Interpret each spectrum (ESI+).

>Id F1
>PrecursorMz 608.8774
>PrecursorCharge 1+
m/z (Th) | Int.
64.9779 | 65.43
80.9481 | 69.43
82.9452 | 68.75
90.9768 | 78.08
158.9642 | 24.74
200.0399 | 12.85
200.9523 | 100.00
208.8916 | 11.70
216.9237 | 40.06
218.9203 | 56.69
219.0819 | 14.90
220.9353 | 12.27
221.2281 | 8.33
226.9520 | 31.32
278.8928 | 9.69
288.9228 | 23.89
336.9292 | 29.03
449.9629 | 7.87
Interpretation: Likely inorganic or metal-containing ion. Estimated probability 0.80. RT = 0.2 min

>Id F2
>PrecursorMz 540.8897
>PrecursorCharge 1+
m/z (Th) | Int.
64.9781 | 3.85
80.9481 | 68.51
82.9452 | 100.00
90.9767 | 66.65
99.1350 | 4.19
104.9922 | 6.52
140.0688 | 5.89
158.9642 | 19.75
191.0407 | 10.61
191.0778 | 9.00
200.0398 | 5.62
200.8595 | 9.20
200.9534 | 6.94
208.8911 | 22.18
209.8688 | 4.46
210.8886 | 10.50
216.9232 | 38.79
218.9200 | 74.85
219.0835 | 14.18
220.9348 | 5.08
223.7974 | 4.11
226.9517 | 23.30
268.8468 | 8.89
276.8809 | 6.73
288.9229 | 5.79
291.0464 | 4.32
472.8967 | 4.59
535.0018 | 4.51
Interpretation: Likely inorganic or metal-containing ion. Estimated probability 0.80. RT = 0.3 min

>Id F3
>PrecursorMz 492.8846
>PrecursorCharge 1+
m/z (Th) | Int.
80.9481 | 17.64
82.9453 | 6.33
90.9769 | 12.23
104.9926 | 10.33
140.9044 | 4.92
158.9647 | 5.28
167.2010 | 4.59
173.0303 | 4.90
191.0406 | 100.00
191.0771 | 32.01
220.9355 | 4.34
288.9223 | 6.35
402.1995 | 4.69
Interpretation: Likely inorganic or metal-containing ion. A better scan would help confirm this. Estimated probability 0.78. RT = 0.3 min

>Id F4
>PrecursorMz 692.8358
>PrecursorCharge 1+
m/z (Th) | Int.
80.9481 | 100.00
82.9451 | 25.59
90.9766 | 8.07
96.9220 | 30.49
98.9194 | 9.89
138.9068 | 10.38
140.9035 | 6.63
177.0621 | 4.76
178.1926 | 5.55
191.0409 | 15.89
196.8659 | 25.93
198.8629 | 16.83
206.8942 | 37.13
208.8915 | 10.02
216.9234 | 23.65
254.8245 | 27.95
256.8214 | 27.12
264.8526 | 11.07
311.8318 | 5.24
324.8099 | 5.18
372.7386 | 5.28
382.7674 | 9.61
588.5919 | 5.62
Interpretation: Likely inorganic or metal-containing ion. Estimated probability 0.80. RT = 0.3 min

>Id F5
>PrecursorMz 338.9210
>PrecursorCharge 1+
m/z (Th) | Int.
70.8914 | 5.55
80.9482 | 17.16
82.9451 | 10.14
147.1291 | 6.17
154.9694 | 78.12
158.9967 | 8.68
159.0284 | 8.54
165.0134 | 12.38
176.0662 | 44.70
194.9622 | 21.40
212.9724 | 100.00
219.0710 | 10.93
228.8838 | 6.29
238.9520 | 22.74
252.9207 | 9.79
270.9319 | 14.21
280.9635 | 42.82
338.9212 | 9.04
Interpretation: Likely inorganic or metal-containing ion. Estimated probability 0.80. RT = 0.4 min

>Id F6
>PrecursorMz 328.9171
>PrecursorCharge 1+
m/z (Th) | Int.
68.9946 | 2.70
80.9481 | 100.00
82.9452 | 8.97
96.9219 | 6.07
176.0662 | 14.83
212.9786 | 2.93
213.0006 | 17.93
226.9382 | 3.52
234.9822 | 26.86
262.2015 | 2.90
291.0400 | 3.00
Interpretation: Likely inorganic or metal-containing ion. Estimated probability 0.80. RT = 0.4 min

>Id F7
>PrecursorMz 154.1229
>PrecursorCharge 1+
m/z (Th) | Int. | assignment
55.0184 | 7.54 | C3H3O+ (loss of C6H13N)
56.9654 | 0.64 | 
67.0547 | 3.13 | C5H7+ (loss of C4H9NO)
72.9374 | 5.51 | 
90.9478 | 1.55 | 
91.0543 | 2.69 | C7H7+ (loss of C2H9NO)
93.0699 | 1.88 | C7H9+ (loss of C2H7NO)
95.0858 | 3.52 | C7H11+ (loss of C2H5NO)
109.1013 | 5.48 | C8H13+ (loss of CH3NO)
110.0963 | 1.25 | 
113.9639 | 11.22 | 
119.0856 | 6.19 | C9H11+ (loss of H2O + NH3)
126.1279 | 1.92 | C8H16N+ (loss of CO)
131.9743 | 7.06 | 
135.9458 | 0.87 | 
136.1120 | 3.60 | C9H14N+ (loss of H2O)
137.0962 | 37.28 | C9H13O+ (loss of NH3)
148.9767 | 0.52 | 
154.1228 | 100.00 | C9H16NO+ precursor
Interpretation: [M+H-H2O]+ of C9H17NO2, probably gabapentin, NCC1(CC(=O)O)CCCCC1. Estimated probability 0.79. RT = 1.2 min.
Ranked candidates for C9H17NO2 [M+H-H2O]+: 0.79 gabapentin, NCC1(CC(=O)O)CCCCC1; 0.21 something else

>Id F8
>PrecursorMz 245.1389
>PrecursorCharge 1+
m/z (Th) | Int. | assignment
79.0546 | 10.45 | C6H7+
81.0701 | 12.10 | C6H9+
95.0859 | 32.52 | C7H11+
105.0696 | 13.20 | C8H9+
123.0805 | 100.00 | C8H11O+
141.0912 | 19.49 | C8H13O2+
151.0755 | 43.16 | C9H11O2+ (loss of C3H10O3)
169.0858 | 15.66 | C9H13O3+ (loss of C3H8O2)
181.0174 | 17.42 | 
187.0970 | 23.69 | C9H15O4+ (loss of C3H6O)
199.0277 | 56.74 | 
217.0384 | 11.21 | 
227.1283 | 19.53 | C12H19O4+ (loss of H2O)
Interpretation: Likely formula C12H20O5 ([M+H]+, ion C12H21O5+). Estimated probability 0.71. RT = 2.4 min

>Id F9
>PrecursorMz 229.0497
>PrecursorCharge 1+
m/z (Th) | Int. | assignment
55.0631 | 4.59 | 
92.9027 | 6.10 | 
102.0861 | 5.52 | 
157.0655 | 20.04 | C11H9O+ (loss of C2O3)
185.0600 | 24.65 | C12H9O2+ (loss of CO2)
229.0501 | 100.00 | C13H9O4+ precursor
Interpretation: Likely formula C13H8O4 ([M+H]+, ion C13H9O4+). Estimated probability 0.84. RT = 2.6 min.
Ranked candidates for C13H8O4 [M+H]+: 0.32 Urolithin, O=c1oc2cc(O)ccc2c2ccc(O)cc12; 0.03 benzo[f][2]benzofuran-4-yl hydrogen carbonate, O=C(O)Oc1c2ccccc2cc2cocc12; 0.65 something else

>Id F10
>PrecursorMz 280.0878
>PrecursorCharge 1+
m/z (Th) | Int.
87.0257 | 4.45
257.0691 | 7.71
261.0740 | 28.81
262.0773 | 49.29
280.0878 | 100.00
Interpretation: Composition C12H16NaO6+; not identified further. What was isolated is the M+1 isotope of that ion. RT = 2.8 min

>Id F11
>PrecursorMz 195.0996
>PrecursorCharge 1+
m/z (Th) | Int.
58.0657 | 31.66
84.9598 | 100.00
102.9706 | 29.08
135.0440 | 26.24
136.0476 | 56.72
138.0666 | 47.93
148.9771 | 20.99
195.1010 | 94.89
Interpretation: Low-mass fragments fit 138.0666 C6H8N3O+, 58.0657 C3H8N+. RT = 2.9 min

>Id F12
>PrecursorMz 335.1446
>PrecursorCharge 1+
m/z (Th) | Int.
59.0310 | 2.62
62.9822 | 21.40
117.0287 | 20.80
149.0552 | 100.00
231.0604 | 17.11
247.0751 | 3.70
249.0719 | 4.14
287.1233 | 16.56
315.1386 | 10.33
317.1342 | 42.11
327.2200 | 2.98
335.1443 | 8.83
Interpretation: Losses from the precursor: H2O to 317.1342, HF to 315.1386. RT = 3.0 min

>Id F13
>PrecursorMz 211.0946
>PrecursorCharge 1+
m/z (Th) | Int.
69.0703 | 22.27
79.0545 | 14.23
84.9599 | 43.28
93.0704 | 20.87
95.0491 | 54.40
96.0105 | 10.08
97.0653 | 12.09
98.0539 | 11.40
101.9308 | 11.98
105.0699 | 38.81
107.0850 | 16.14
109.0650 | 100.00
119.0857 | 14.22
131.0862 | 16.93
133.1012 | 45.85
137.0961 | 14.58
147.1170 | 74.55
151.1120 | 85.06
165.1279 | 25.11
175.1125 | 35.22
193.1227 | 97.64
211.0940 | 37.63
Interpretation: Tentative composition C9H16NaO4+. The call may need more than this one scan. RT = 3.2 min

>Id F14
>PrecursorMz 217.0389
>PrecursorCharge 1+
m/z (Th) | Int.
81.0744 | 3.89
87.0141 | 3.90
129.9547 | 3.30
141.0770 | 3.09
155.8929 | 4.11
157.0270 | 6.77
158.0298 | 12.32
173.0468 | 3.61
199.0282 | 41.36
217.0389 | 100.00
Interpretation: Losses from the precursor: H2O to 199.0282. Low-mass fragments fit 141.0770 C5H9N4O+. Candidate ion formulas, none certain: C5H15O5P2+ (27% of fragment height); C6H9N4O3S+ (42% of fragment height). RT = 3.3 min

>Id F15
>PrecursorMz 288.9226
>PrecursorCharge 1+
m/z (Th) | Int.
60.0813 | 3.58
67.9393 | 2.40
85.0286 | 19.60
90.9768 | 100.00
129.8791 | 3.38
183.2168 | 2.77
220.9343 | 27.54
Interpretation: Likely inorganic or metal-containing ion. Estimated probability 0.80. RT = 3.5 min

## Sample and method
Source: Homo sapiens
Instrument: Q Exactive
Sample metadata: time: day 0 of diet; treatment: Rox diet; material: blood serum; clinical group: rheumatoid arthritis
Data set: Pilot Data - Human Rheumatoid arthritis
Keywords: blood serum, blood plasma, fecal, human, metabolomics
